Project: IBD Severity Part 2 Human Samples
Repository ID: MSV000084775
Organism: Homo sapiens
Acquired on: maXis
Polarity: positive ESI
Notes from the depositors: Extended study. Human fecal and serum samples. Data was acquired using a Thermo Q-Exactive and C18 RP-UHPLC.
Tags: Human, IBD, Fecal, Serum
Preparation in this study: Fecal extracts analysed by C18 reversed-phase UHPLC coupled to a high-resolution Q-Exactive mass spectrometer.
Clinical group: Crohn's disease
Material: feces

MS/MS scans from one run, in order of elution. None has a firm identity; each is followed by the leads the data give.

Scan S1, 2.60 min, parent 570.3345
70.066:0.180 = C4H8N+
72.080:0.110 = C4H10N+
110.073:0.047
129.103:0.048 = C6H13N2O+
136.073:0.078
157.098:0.137 = C7H13N2O2+
169.132:0.062 = C9H17N2O+
183.112:0.073 = C9H15N2O2+
186.085:0.079
187.107:0.088 = C8H15N2O3+
212.103:0.056
215.139:1.000 = C10H19N2O3+
216.143:0.115
228.135:0.047
229.133:0.195 = C14H17N2O+
240.128:0.057 = C6H18N5O5+
251.096:0.051 = C7H15N4O6+
254.149:0.050 = C12H20N3O3+
257.126:0.262
285.156:0.145
297.189:0.054
311.170:0.086
328.196:0.224
340.187:0.052 = C16H26N3O5+
356.194:0.193 = C15H26N5O5+
357.196:0.052
358.210:0.051
532.127:0.049
Assignment: Ion C25H44N7O8+, likely [M+H]+ of C25H43N7O8; structure open. Confidence 0.89.
Chance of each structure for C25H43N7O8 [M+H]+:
- CC(N)C(=O)NCC(=O)NCC(=O)NC(C)C(=O)NC(C(=O)N1CCCC1C(=O)NC(C(=O)O)C(C)C)C(C)C (in silico), p=7%
- CC(NC(=O)CN)C(=O)NCC(=O)NC(C)C(=O)NC(C(=O)N1CCCC1C(=O)NC(C(=O)O)C(C)C)C(C)C (in silico), p=3%
- something else, p=90%

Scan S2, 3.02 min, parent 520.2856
70.065:0.135 = C4H8N+
72.080:0.097 = C4H10N+
86.096:0.075 = C5H12N+
110.071:0.035
120.081:0.508 = C8H10N+
121.083:0.082
129.102:0.064 = C6H13N2O+
136.075:0.041 = C8H10NO+
143.118:0.264 = C7H15N2O+
157.133:0.080 = C8H17N2O+
169.097:0.048 = C8H13N2O2+
171.113:0.236 = C8H15N2O2+
173.131:0.032
183.114:0.035
185.092:0.038
185.127:0.052 = C9H17N2O2+
201.127:0.037
203.103:1.000 = C8H15N2O4+
204.105:0.080
213.160:0.038
217.131:0.056
229.120:0.036
239.104:0.073 = C16H15O2+
245.125:0.058
270.144:0.094
279.135:0.262
318.186:0.040
350.171:0.165
Assignment: Tentative composition C25H38N5O7+. Confidence 0.71.

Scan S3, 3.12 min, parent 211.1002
67.052:0.032
68.997:0.063 = C3HO2+
77.043:0.033
81.070:0.054 = C6H9+
84.959:0.042
91.054:0.071 = C7H7+
93.069:0.059 = C7H9+
95.049:0.054 = C6H7O+
103.054:0.113 = C8H7+
106.068:0.039
111.043:0.038
121.065:0.100 = C8H9O+
123.044:1.000 = C7H7O2+
124.047:0.086
137.060:0.037
147.080:0.039
149.061:0.094
150.062:0.036
Assignment: [M+H]+ of C11H14O4; best candidate, uncertain: O=C(O)CCCCc1cc(O)cc(O)c1. Confidence 0.56.
Chance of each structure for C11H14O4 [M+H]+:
- O=C(O)CCCCc1cc(O)cc(O)c1, p=56%
- 5-34DiHydroxyPhenylValeric acid, O=C(O)CCCCc1ccc(O)c(O)c1, p=6%
- something else, p=38%

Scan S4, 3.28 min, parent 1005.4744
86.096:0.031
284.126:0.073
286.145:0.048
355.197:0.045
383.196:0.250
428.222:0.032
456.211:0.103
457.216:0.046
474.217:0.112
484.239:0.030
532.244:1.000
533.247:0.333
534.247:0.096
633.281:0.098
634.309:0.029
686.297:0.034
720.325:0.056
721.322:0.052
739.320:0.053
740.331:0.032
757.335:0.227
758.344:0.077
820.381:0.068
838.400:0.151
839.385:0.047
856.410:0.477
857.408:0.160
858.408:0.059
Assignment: Tentative composition C46H66N10NaO14+. This ion alone may not settle the call. Confidence 0.66.

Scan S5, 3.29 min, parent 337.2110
84.080:0.107 = C5H10N+
86.096:0.245 = C5H12N+
103.055:0.111 = C8H7+
120.080:1.000 = C8H10N+
121.086:0.123
129.104:0.272
130.066:0.061
143.118:0.113 = C7H15N2O+
147.044:0.063 = C9H7O2+
157.133:0.203 = C8H17N2O+
159.092:0.193 = C10H11N2+
170.058:0.140 = C11H8NO+
177.103:0.326 = C10H13N2O+
178.106:0.104
186.120:0.055
209.092:0.072 = C10H13N2O3+
212.123:0.072
225.088:0.081 = C10H13N2O4+
231.020:0.067
246.191:0.076
253.129:0.055
295.160:0.062 = C15H23N2O4+
Assignment: Tentative composition C18H29N2O4+. Confidence 0.65.

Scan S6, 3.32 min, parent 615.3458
70.065:0.196 = C4H8N+
86.096:0.117 = C5H12N+
157.097:0.239 = C7H13N2O2+
167.081:0.353 = C8H11N2O2+
168.083:0.030
173.127:0.085 = C8H17N2O2+
183.113:0.049 = C9H15N2O2+
185.092:0.562 = C8H13N2O3+
186.094:0.062
201.124:0.497
202.126:0.078
203.139:0.221 = C9H19N2O3+
229.118:0.124
252.170:0.049 = C13H22N3O2+
270.181:0.052
280.165:0.374
281.168:0.078
290.171:0.131
298.176:0.245
299.180:0.043
326.171:0.067
369.213:0.096
387.223:1.000
388.227:0.216
395.193:0.128
396.196:0.036
413.203:0.101 = C18H29N4O7+
508.279:0.082
Assignment: Ion C27H47N6O10+, likely [M+H]+ of C27H46N6O10; structure open. Confidence 0.72.

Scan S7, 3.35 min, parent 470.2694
72.081:0.228 = C4H10N+
84.044:0.362 = C4H6NO+
86.096:1.000 = C5H12N+
87.100:0.173
101.071:0.706 = C4H9N2O+
120.079:0.245 = C8H10N+
129.067:0.182 = C5H9N2O2+
129.103:0.208 = C6H13N2O+
131.119:0.141 = C6H15N2O+
132.102:0.241 = C6H14NO2+
143.116:0.180 = C7H15N2O+
158.094:0.169
169.133:0.388 = C9H17N2O+
171.117:0.177 = C13H15+
175.120:0.372
183.113:0.686 = C9H15N2O2+
197.127:0.515 = C10H17N2O2+
215.139:0.215 = C10H19N2O3+
230.127:0.146 = C13H16N3O+
231.111:0.320 = C13H15N2O2+
242.151:0.453
243.136:0.374 = C16H19O2+
245.130:0.142 = C19H17+
258.122:0.130 = C14H16N3O2+
331.205:0.264 = C24H27O+
339.162:0.144
411.232:0.252
428.261:0.561
Assignment: Tentative composition C26H36N3O5+. This scan alone may not settle the call. Confidence 0.75.
Chance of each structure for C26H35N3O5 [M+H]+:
- COc1cc(C=CC(=O)N(CCCCN)CCCNC(=O)CCc2ccc(O)cc2)ccc1O (in silico), p=6%
- COc1cc(C=CC(=O)NCCCCNCCCNC(=O)CCc2ccc(O)cc2)ccc1O (in silico), p=5%
- something else, p=89%

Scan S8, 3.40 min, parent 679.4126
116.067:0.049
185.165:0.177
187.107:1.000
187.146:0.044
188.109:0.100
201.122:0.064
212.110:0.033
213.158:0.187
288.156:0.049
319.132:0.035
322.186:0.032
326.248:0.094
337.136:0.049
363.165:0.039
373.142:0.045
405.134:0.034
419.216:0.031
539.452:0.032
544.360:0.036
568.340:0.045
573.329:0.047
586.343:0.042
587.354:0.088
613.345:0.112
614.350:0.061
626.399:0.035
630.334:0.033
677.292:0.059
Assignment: Tentative composition C30H63O16+. This scan alone may not settle the call. Much of the strong signal is not assigned to this ion.

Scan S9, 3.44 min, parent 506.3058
72.080:0.158 = C4H10N+
86.096:0.504 = C5H12N+
87.098:0.053
101.070:0.073 = C4H9N2O+
110.071:0.096 = C5H8N3+
120.081:0.470 = C8H10N+
129.070:0.074 = C10H9+
129.101:0.104 = C6H13N2O+
136.075:0.066 = C8H10NO+
157.167:0.054
166.086:0.929 = C9H12NO2+
167.087:0.145
171.112:0.291 = C8H15N2O2+
172.119:0.063 = C6H14N5O+
185.165:1.000 = C10H21N2O+
191.118:0.073 = C11H15N2O+
213.161:0.630
214.161:0.085
231.148:0.072 = C14H19N2O+
237.125:0.165 = C17H17O+
242.152:0.079 = C16H20NO+
265.155:0.061
270.180:0.534 = C13H24N3O3+
271.190:0.068
272.189:0.053
313.219:0.072 = C15H29N4O3+
341.221:0.094
417.212:0.058 = C21H29N4O5+
Assignment: Ion C25H40N5O6+, likely [M+H]+ of C25H39N5O6; structure open. Confidence 0.88.

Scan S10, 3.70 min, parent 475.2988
70.065:0.253 = C4H8N+
72.081:0.179 = C4H10N+
84.080:0.060 = C5H10N+
86.095:0.095 = C5H12N+
120.080:0.706 = C8H10N+
121.064:0.070 = C8H9O+
124.076:0.086 = C7H10NO+
141.063:0.066
159.078:0.059
167.089:0.060 = C6H15O5+
169.129:0.057
173.128:0.061 = C8H17N2O2+
183.148:0.069 = C10H19N2O+
185.160:0.108
199.142:0.054 = C10H19N2O2+
201.125:0.050
205.076:0.047 = C14H9N2+
213.157:0.050 = C11H21N2O2+
219.148:0.203 = C13H19N2O+
220.153:0.074
229.155:1.000 = C11H21N2O3+
230.156:0.108
244.100:0.078
252.105:0.049
304.123:0.078
307.123:0.112
339.090:0.062
349.144:0.067
Assignment: Ion C25H39N4O5+, likely [M+H]+ of C25H38N4O5; structure open. This scan alone may not settle the call. Confidence 0.80.

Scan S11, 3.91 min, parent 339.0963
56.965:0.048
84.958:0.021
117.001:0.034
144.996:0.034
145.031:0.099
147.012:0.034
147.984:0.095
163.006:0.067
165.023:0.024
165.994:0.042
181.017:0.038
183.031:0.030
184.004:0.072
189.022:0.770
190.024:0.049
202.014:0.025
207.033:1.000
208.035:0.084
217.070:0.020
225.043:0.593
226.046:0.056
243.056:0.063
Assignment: Reads as siloxane background ion. Confidence 0.95.

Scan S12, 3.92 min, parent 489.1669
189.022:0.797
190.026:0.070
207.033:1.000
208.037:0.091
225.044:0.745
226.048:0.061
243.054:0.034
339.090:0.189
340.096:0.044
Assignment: Reads as siloxane background ion. Confidence 0.95.

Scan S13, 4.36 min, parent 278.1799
69.070:0.250 = C5H9+
84.961:0.060
86.096:1.000 = C5H12N+
87.102:0.115
91.054:0.245 = C7H7+
100.991:0.058
103.053:0.226 = C8H7+
105.063:0.048
112.075:0.365 = C6H10NO+
117.069:0.056 = C9H9+
123.044:0.847 = C7H7O2+
131.048:0.449 = C9H7O+
132.052:0.062
133.067:0.070
136.081:0.048
140.106:0.054 = C8H14NO+
143.086:0.054 = C11H11+
147.079:0.153 = C10H11O+
149.058:0.356 = C9H9O2+
168.138:0.313 = C10H18NO+
193.086:0.079 = C11H13O3+
207.034:0.074
214.088:0.048
Assignment: Ion C16H24NO3+, likely [M+H]+ of C16H23NO3; structure open. Confidence 0.78.

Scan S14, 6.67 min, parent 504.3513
86.097:0.122 = C5H12N+
95.086:0.048 = C7H11+
104.107:0.455 = C5H14NO+
105.112:0.045
146.981:0.071
184.072:0.077 = C5H15NO4P+
249.029:0.047
249.146:0.050 = C15H21O3+
298.702:0.048
312.246:0.053
313.274:0.070 = C19H37O3+
399.230:0.071
441.003:0.047
443.252:0.354
444.254:0.131
445.268:1.000 = C23H42O6P+
446.272:0.259
447.273:0.045
449.205:0.047
459.248:0.070
501.359:0.196
502.358:0.167
504.352:0.064
Assignment: Tentative composition C26H51NO6P+. This ion alone may not settle the call. Confidence 0.54.

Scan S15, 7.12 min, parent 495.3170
69.070:0.032
79.055:0.039
95.084:0.051 = C7H11+
97.101:0.033
98.984:0.419 = H4O4P+
104.105:0.043
109.099:0.063 = C8H13+
111.114:0.031
116.996:0.062
151.110:0.034
155.010:1.000 = C3H8O5P+
173.018:0.107 = C3H10O6P+
222.193:0.040
229.048:0.071
329.690:0.032
395.260:0.032
438.224:0.031
493.294:0.029
Assignment: Tentative composition C24H48O8P+. Confidence 0.61.

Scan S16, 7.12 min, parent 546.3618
86.095:0.104 = C5H12N+
104.107:0.417 = C5H14NO+
146.982:0.163
184.069:0.037
207.998:0.028
216.984:0.030
341.303:0.200 = C21H41O3+
342.309:0.056
418.736:0.028
443.253:0.025
487.281:1.000 = C23H45NaO7P+
488.285:0.351
489.283:0.062
546.354:0.087 = C26H54NNaO7P+ precursor
Assignment: Likely the lipid LPC 18:0 (C26H54NO7P, [M+Na]+). This ion alone may not settle the call. Confidence 0.81.

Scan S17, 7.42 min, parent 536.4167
86.096:0.054 = C5H12N+
104.107:1.000 = C5H14NO+
105.110:0.108
176.995:0.050 = C5H6O5P+
181.026:0.052
184.072:0.516 = C5H15NO4P+
185.076:0.124
419.255:0.087
423.116:0.045
474.296:0.045
534.388:0.046
Assignment: Tentatively the lipid LPC O-20:1 (C28H58NO6P, [M+H]+). Confidence 0.54.

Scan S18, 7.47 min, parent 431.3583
95.083:0.049 = C7H11+
112.999:0.065
123.079:0.080 = C8H11O+
135.083:0.062
151.076:1.000 = C9H11O2+
152.075:0.105
157.100:0.052 = C12H13+
165.089:0.045 = C10H13O2+
191.107:0.097 = C12H15O2+
203.107:0.050 = C13H15O2+
217.119:0.062 = C14H17O2+
221.117:0.126 = C13H17O3+
277.104:0.042
293.284:0.065 = C20H37O+
311.297:0.075
357.191:0.044
428.367:0.046
429.375:0.060
Assignment: Tentative composition C28H47O3+. Confidence 0.79.
Chance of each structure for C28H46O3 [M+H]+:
- Cc1c(O)cc2c(c1C)OC(C)(C(=O)CCC(C)CCCC(C)CCCC(C)C)CC2 (in silico), p=8%
- Cc1c(O)cc2c(c1C)OC(C)(CCCC(C)CCCC(C)CCCC(C)C)CC2=O, p=5%
- Cc1cc(O)c(C=O)c2c1OC(C)(CCCC(C)CCCC(C)CCCC(C)C)CC2, p=4%
- Cc1c(O)cc2c(c1C)OC(C)(CCCC(C)CCCC(C)CCCC(C)C=O)CC2 (in silico), p=3%
- something else, p=80%

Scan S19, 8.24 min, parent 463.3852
95.086:0.070 = C7H11+
97.100:0.045 = C7H13+
123.118:0.054 = C9H15+
135.079:0.065 = C9H11O+
136.075:0.043
137.095:0.068 = C9H13O+
145.102:0.042 = C11H13+
149.096:0.102 = C10H13O+
161.104:0.049
163.114:0.105
165.090:1.000 = C10H13O2+
166.093:0.102
175.111:0.059 = C12H15O+
177.092:0.250 = C11H13O2+
179.108:0.043
187.116:0.048
188.113:0.053
189.090:0.073 = C12H13O2+
191.107:0.143 = C12H15O2+
191.142:0.063 = C13H19O+
203.104:0.085 = C13H15O2+
205.123:0.324 = C13H17O2+
219.137:0.075 = C14H19O2+
225.045:0.052
231.137:0.051 = C15H19O2+
289.217:0.065 = C19H29O2+
427.360:0.151
428.366:0.065
Assignment: Ion C29H51O4+, likely [M+H]+ of C29H50O4; structure open. This scan alone may not settle the call. Confidence 0.77.
Chance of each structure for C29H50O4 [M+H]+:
- Cc1c(C)c2c(c(C)c1O)CCC(C)(CCCC(C)CCCC(C)(O)CCCC(C)(C)O)O2, p=18%
- Cc1c(C)c2c(c(C)c1O)CCC(C)(CCCC(C)CC(O)CC(C)CCCC(C)(C)O)O2, p=6%
- something else, p=76%
